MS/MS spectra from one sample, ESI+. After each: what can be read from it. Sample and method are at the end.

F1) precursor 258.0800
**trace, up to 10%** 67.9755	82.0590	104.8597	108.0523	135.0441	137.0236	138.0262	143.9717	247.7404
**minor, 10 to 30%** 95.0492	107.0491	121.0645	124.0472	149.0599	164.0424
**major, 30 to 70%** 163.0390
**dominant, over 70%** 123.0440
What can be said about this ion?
Tentative formulas, best first: C11H16NO4S+ (score 0.22, explains 62%). Fragments with one fitting formula: 123.0440 C7H7O2+, 107.0491 C7H7O+, 95.0492 C6H7O+. tR 220 s.

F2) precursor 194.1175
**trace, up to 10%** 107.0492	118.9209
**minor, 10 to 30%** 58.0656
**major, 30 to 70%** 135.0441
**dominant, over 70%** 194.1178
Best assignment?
[M]+ of C11H16NO2; best candidate, uncertain: (4-carboxyphenyl)methyl-trimethylazanium, C[N+](C)(C)Cc1ccc(C(=O)O)cc1. Confidence 0.58. tR 222 s.
Structure candidates for C11H16NO2 [M]+, most likely first: (4-carboxyphenyl)methyl-trimethylazanium, C[N+](C)(C)Cc1ccc(C(=O)O)cc1 0.58 | (3-carboxyphenyl)methyl-trimethylazanium, C[N+](C)(C)Cc1cccc(C(=O)O)c1 0.06 | other 0.36
Assigned peaks: 58.0656 = C3H8N+ | 107.0492 = C7H7O+ loss of C4H9NO | 135.0441 = C8H7O2+ loss of C3H9N | 194.1178 = C11H16NO2+ precursor

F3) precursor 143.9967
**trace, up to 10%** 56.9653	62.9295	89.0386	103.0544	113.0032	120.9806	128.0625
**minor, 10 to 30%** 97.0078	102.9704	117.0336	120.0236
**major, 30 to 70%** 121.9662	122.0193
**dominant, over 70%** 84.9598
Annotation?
Reads as inorganic or metal-containing ion. A better scan would help confirm this. Confidence 0.78. tR 227 s.

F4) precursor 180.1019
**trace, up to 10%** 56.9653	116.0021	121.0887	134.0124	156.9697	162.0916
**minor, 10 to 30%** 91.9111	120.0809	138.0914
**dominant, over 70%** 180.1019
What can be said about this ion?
Ion formula probably C10H14NO2+. Confidence 0.80. tR 228 s.
Assigned peaks: 120.0809 = C8H10N+ loss of C2H4O2 | 121.0887 = C8H11N+• | 138.0914 = C8H12NO+ loss of C2H2O | 162.0916 = C10H12NO+ loss of H2O | 180.1019 = C10H14NO2+ precursor

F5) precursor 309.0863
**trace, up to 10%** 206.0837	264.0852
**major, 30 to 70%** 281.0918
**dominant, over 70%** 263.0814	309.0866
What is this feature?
Likely Flazin, O=C(O)c1cc2c([nH]c3ccccc32)c(-c2ccc(CO)o2)n1 (C17H12N2O4, [M+H]+). Confidence 0.75. tR 228 s.
Structure candidates for C17H12N2O4 [M+H]+, most likely first: Flazin, O=C(O)c1cc2c([nH]c3ccccc32)c(-c2ccc(CO)o2)n1 0.75 | other 0.25
Assigned peaks: 263.0814 = C16H11N2O2+ loss of CH2O2 | 281.0918 = C16H13N2O3+ loss of CO | 309.0866 = C17H13N2O4+ precursor

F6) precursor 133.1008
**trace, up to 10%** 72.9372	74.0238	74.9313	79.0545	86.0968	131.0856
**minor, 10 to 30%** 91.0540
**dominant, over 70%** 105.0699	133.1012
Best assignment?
Precursor loses C2H4 to 105.0699, C3H6 to 91.0540. Fragments with one fitting formula: 131.0856 C10H11+, 105.0699 C8H9+, 91.0540 C7H7+, 79.0545 C6H7+. tR 230 s.

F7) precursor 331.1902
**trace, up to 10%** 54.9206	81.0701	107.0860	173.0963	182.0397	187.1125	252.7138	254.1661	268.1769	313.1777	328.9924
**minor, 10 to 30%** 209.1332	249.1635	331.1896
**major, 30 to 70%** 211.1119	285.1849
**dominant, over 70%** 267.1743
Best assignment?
Tentatively 15-Hydroxy-7-oxodehydroabietic acid, CC(C)(O)c1ccc2c(c1)C(=O)CC1C(C)(C(=O)O)CCCC21C or a related isomer (C20H26O4, [M+H]+). Likely class: Prenol lipids. Confidence 0.65. tR 238 s.
Structure candidates for C20H26O4 [M+H]+, most likely first: 15-Hydroxy-7-oxodehydroabietic acid, CC(C)(O)c1ccc2c(c1)C(=O)CC1C(C)(C(=O)O)CCCC21C 0.24 | C=C(CO)c1ccc2c(c1)C(O)CC1C(C)(C(=O)O)CCCC21C 0.12 | other 0.64
Assigned peaks: 81.0701 = C6H9+ | 107.0860 = C8H11+ | 173.0963 = C12H13O+ | 187.1125 = C13H15O+ | 209.1332 = C16H17+ | 211.1119 = C15H15O+ | 249.1635 = C19H21+ loss of CH6O4 | 267.1743 = C19H23O+ loss of CH2O2 + H2O | 285.1849 = C19H25O2+ loss of CH2O2 | 331.1896 = C20H27O4+ precursor

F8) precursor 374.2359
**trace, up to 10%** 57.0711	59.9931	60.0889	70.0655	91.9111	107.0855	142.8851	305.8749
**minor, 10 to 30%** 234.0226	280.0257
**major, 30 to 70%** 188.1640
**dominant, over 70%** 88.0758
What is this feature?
Tentative formulas, best first: C19H36NO4S+ (score 0.57, explains 47%). The first would be C19H35NO4S as [M+H]+. If C19H36NO4S+: assigned ions: 188.1640 C10H22NO2+, 107.0855 C8H11+, 88.0758 C4H10NO+, 70.0655 C4H8N+. tR 239 s.

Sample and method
Species: Mus musculus
MS platform: Q Exactive
Preparation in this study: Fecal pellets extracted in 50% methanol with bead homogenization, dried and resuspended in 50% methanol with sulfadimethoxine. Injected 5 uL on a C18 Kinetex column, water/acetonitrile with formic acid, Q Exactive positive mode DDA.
Social defeat: SHC
Method: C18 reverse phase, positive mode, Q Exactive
Material: feces
Latitude and longitude as deposited: 40.10 N, 107.25 W
Strain: C57BL/6N
Setting: chronic disruption of rhythms
Time: day 48
Treatment: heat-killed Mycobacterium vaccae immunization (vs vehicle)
Project: ONR Primary - Stool
